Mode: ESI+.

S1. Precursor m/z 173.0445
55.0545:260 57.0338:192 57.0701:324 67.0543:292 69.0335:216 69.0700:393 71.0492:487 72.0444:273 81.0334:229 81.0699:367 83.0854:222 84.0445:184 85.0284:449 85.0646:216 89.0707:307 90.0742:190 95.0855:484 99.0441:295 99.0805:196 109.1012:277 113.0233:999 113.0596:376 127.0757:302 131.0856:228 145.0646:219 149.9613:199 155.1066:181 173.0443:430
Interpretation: Best ion formula, uncertain: C7H9O5+. Retention 0.2 min.

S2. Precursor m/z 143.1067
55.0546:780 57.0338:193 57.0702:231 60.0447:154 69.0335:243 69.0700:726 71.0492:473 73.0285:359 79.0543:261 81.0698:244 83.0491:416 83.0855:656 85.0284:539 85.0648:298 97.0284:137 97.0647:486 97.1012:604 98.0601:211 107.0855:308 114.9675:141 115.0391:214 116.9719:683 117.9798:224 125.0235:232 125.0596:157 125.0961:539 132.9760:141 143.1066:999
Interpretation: Neutral losses: H2O to 125.0961, CH2O2 to 97.1012, C2H6O to 97.0647, C2H4O2 to 83.0855. Small ions: 97.1012 C7H13+, 85.0284 C4H5O2+, 83.0855 C6H11+, 69.0700 C5H9+, 55.0546 C4H7+. Retention 0.2 min.

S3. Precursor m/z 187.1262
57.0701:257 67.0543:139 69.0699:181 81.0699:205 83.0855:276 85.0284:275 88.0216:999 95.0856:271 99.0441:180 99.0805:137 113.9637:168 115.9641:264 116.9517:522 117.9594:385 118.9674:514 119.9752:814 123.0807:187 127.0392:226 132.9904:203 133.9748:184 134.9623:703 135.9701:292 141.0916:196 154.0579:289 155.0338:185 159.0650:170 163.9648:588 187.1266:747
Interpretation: Reads as inorganic or metal-containing ion. This scan alone may not settle the call. Retention 0.2 min.

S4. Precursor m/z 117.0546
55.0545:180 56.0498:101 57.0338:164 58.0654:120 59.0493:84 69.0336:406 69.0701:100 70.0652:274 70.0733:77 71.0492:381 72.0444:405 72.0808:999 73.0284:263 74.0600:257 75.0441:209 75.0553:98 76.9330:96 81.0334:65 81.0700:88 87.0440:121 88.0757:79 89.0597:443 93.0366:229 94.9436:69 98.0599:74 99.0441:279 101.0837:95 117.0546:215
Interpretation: Neutral losses: H2O to 99.0441, CO to 89.0597, C2H2O to 75.0441, CH2O2 to 71.0492. Small ions: 99.0441 C5H7O2+, 89.0597 C4H9O2+, 72.0444 C3H6NO+, 71.0492 C4H7O+, 69.0336 C4H5O+. Possible markers: 89.0597 (polyethylene glycol unit). Retention 0.2 min.

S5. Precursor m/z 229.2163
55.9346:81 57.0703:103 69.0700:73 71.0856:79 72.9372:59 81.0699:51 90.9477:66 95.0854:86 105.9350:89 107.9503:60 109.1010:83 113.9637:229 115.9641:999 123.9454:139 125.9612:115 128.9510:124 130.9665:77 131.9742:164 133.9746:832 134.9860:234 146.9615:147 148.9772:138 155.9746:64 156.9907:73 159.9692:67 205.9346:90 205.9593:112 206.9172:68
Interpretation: The ion is C14H29O2+. This scan alone may not settle the call. Some main peaks are unassigned, so the spectrum may be mixed. Retention 0.2 min.

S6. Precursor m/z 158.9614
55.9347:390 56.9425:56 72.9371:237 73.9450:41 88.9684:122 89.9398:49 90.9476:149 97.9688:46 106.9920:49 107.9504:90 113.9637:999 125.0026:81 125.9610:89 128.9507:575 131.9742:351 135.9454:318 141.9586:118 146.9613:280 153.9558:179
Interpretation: Reads as inorganic or metal-containing ion. Retention 0.2 min.

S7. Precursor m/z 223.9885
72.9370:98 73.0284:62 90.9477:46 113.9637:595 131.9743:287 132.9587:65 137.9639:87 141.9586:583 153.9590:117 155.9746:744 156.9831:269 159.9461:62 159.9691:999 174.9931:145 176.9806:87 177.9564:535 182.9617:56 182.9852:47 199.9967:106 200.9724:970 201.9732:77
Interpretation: Reads as inorganic or metal-containing ion. Retention 0.2 min.

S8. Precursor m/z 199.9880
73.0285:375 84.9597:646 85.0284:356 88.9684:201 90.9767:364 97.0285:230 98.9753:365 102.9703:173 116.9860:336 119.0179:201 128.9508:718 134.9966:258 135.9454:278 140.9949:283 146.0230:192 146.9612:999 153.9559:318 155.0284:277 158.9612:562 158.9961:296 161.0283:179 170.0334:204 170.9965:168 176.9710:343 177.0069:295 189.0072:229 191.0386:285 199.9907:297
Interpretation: Reads as iron adduct ion (FeC5H8N2O3+). This scan alone may not settle the call. Retention 0.2 min.

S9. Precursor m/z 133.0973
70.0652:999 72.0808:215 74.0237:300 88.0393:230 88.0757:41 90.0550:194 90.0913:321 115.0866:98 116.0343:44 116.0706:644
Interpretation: Likely Ornithine, NCCCC(N)C(=O)O (C5H12N2O2, [M+H]+). Class: Carboxylic acids and derivatives. Retention 0.2 min.
Possible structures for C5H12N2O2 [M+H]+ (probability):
- Ornithine, NCCCC(N)C(=O)O (0.75)
- not listed (0.25)

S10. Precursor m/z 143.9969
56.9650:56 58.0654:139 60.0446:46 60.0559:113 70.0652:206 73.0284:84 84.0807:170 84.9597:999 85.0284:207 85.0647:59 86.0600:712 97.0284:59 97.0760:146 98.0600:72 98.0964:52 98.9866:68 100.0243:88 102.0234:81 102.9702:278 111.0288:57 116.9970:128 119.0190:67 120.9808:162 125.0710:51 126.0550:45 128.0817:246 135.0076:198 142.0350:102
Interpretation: Small ions: 97.0284 C5H5O2+. Retention 0.3 min.

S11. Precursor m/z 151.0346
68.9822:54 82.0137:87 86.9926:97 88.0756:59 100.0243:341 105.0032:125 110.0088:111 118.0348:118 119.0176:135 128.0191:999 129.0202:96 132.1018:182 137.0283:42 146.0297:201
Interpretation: Reads as magnesium adduct ion (MgC5H7N2O2+). Retention 0.3 min.

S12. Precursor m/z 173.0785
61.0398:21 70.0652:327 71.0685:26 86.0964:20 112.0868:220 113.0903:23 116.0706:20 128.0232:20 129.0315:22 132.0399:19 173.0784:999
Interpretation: Small ions: 116.0706 C5H10NO2+, 112.0868 C5H10N3+, 70.0652 C4H8N+. Possible markers: 70.0652 (proline immonium). Retention 0.3 min.

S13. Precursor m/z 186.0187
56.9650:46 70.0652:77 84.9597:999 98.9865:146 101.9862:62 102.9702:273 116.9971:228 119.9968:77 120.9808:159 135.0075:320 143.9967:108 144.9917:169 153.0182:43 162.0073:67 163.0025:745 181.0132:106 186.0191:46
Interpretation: Reads as calcium adduct ion (CaC4H8N3O3+). Retention 0.3 min.

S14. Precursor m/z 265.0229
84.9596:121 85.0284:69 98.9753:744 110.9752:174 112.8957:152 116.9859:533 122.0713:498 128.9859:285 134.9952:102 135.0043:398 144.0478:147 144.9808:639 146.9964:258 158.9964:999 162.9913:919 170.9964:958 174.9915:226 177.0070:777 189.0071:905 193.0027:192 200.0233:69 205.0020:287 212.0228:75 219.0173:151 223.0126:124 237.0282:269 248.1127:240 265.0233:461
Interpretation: Reads as calcium adduct ion (CaC7H13O8+). Retention 0.3 min.

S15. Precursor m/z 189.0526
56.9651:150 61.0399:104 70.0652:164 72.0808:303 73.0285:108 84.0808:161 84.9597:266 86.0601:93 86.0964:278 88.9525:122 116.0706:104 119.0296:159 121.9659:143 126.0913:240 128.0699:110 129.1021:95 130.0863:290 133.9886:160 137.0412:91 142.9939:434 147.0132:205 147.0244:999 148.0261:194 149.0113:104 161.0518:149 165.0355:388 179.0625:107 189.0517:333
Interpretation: Small ions: 86.0601 C4H8NO+, 84.0808 C5H10N+, 73.0285 C3H5O2+, 72.0808 C4H10N+, 70.0652 C4H8N+. Possible markers: 84.0808 (lysine or pipecolate immonium), 70.0652 (proline immonium). Retention 0.3 min.

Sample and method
Mass spectrometer: Q Exactive
Study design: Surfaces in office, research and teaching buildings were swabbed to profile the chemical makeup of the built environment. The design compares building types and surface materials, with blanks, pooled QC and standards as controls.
Run type: pooled QC
Method: C18 positive ESI Q Exactive Plus
Title: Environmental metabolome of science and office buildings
